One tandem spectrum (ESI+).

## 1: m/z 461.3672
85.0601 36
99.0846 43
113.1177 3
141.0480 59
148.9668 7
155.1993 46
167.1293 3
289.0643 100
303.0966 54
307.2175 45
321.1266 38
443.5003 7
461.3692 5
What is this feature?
Tentative composition C29H49O4+. A better scan would help confirm this. Much of the strong signal is not assigned to this ion. Observed at 58.2 min.

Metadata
Species: Mus musculus
Instrument: LTQ Orbitrap Velos
Preparation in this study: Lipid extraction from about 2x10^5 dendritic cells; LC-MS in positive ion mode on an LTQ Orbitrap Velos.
Sample metadata: material: dendritic cells; method: lipidomics, positive mode, LTQ Orbitrap Velos; treatment: untreated; time: 0 h
Dataset: Mouse dendritic cell lipidome response to wild-type West Nile virus (WNV-NY)
